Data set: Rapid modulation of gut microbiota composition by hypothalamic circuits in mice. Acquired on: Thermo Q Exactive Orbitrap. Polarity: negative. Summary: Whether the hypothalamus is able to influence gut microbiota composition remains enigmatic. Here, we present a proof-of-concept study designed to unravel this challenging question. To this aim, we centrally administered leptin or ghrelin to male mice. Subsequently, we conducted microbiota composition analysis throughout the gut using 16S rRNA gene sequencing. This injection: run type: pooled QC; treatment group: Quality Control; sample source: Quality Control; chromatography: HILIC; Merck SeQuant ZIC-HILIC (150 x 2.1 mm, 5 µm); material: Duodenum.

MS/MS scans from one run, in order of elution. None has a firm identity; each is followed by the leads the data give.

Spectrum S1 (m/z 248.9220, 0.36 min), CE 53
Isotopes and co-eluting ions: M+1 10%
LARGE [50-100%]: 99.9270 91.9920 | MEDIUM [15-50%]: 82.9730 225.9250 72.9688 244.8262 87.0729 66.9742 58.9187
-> Likely inorganic or metal-containing ion. Estimated probability 0.65.

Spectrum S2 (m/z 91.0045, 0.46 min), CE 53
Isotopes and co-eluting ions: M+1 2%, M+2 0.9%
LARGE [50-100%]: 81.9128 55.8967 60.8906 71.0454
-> Likely inorganic or metal-containing ion. Estimated probability 0.65.

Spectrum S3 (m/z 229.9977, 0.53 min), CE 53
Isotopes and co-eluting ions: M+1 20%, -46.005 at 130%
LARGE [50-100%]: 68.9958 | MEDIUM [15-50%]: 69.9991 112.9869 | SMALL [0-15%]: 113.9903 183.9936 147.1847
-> The ion is C4H3F6O4-. What was isolated is the M+1 isotope of that ion. Estimated probability 0.92.

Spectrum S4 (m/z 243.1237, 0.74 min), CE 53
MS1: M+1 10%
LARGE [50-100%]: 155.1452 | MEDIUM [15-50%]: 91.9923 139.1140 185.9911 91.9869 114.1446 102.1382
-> Tentative composition C12H19O5-. This scan alone may not settle the call.

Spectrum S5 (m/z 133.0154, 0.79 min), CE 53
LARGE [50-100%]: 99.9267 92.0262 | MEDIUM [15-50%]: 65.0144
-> Tentative composition C5HN4O-. Some main peaks are unassigned, so the spectrum may be mixed. The spectrum may be mixed.

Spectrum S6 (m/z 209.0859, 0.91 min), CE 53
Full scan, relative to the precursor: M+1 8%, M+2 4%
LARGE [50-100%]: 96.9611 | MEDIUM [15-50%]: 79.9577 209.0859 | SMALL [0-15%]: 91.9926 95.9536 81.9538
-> Likely inorganic or metal-containing ion. Estimated probability 0.80.

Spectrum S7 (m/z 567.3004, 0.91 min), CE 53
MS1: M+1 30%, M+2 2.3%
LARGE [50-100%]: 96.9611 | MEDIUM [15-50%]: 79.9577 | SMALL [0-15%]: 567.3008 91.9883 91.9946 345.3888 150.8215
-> Formula candidates: C30H49O6P2-, score 0.58. The first would be C30H50O6P2 as [M-H]-.

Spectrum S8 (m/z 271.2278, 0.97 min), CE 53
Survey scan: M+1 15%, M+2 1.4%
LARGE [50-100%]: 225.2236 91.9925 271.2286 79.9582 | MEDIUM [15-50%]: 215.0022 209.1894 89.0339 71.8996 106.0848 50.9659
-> The ion is C16H31O3-. Some main peaks are unassigned, so the spectrum may be mixed.

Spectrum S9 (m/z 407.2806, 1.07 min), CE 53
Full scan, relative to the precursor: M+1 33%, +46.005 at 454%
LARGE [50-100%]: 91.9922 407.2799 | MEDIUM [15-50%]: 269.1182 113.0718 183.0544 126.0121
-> Tentative composition C24H39O5-. Another ion of the same compound would help confirm this. Some main peaks are unassigned, so the spectrum may be mixed.

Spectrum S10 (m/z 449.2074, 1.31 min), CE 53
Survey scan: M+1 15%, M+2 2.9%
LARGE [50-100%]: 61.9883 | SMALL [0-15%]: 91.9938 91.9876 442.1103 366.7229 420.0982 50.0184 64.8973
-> Formula candidates: C18H33N4O7S-, score 0.11.

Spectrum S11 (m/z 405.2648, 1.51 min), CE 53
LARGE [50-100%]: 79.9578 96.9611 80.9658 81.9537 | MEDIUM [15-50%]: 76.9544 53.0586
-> Tentative composition C24H37O5-. This scan alone may not settle the call. Some main peaks are unassigned, so the spectrum may be mixed.

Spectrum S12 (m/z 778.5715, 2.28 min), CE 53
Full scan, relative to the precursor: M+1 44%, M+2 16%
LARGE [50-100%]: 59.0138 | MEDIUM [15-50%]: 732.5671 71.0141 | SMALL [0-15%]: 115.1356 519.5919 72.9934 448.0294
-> Tentative composition C41H80NO12-. Estimated probability 0.81.
Assigned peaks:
59.0138 C2H3O2-
71.0141 C3H3O2-
72.9934 C2HO3-

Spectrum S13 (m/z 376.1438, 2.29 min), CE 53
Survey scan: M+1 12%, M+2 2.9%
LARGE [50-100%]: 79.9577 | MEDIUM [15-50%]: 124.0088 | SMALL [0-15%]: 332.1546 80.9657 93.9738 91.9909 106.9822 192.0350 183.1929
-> Precursor loses CO2 to 332.1546. Formula candidates: C16H26NO7S-, score 0.22.

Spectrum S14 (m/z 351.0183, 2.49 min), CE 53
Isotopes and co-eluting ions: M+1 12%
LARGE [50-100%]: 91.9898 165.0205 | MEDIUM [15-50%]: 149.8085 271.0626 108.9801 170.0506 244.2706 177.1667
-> The ion is C15H11O8S-. This scan alone may not settle the call.

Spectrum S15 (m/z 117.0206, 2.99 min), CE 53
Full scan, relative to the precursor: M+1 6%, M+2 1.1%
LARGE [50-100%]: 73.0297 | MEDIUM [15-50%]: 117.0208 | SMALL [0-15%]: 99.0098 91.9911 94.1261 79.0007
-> Precursor loses H2O to 99.0098, CO2 to 73.0297. Small ions: 73.0297 C3H5O2-.

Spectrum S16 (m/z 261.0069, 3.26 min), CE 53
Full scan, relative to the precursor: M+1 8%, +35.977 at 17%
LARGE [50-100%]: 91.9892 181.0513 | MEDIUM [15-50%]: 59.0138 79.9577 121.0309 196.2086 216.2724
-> Likely formula C9H10O7S ([M-H]-, ion C9H9O7S-).

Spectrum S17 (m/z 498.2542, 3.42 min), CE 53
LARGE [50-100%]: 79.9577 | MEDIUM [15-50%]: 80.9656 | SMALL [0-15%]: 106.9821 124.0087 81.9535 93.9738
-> Likely formula C25H41NO7S ([M-H]-, ion C25H40NO7S-). Estimated probability 0.72. The spectrum may be mixed.
Assigned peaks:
80.9656 HO3S-
Ranked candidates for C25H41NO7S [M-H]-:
0.12 CC(CC(=O)NCCS(=O)(=O)O)C1CCC2C3C(=O)CC4CC(O)CCC4(C)C3CC(O)C12C (in silico)
0.88 other

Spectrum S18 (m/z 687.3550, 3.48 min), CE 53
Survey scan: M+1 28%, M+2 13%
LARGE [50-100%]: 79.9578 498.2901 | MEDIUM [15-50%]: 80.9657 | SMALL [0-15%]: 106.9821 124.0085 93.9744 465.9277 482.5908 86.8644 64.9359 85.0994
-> Formula candidates: C25H61N4O11P2S-, score 0.28.

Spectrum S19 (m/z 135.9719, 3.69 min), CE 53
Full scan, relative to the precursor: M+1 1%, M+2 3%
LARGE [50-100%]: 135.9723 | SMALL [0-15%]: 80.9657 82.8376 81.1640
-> Likely inorganic or metal-containing ion. This scan alone may not settle the call. Estimated probability 0.78.

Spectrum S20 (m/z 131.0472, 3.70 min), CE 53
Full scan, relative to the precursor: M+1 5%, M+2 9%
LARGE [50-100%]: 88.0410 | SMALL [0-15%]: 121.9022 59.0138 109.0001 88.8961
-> Precursor loses HNCO to 88.0410. Small ions: 59.0138 C2H3O2-.

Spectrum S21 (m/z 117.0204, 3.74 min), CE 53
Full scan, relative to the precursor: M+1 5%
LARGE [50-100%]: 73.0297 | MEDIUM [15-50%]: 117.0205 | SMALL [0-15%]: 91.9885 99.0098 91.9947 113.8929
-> Precursor loses CO2 to 73.0297. Small ions: 73.0297 C3H5O2-.

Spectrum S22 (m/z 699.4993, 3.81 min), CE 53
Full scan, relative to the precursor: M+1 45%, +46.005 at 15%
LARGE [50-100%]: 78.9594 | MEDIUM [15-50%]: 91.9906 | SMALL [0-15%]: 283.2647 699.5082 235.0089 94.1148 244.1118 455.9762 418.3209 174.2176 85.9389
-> Formula candidates: C38H73N2O5P2-, score 0.14.

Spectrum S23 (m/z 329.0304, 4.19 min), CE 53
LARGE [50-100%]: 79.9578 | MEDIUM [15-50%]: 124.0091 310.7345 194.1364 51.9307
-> Likely inorganic or metal-containing ion. Estimated probability 0.65.

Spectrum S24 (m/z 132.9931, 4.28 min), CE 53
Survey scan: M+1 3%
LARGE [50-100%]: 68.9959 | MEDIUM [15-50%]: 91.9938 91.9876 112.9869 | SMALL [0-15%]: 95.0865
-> Precursor loses HF to 112.9869.

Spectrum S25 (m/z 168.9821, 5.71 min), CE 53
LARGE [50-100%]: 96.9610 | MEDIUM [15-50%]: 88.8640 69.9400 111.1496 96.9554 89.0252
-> Likely inorganic or metal-containing ion. Estimated probability 0.65.
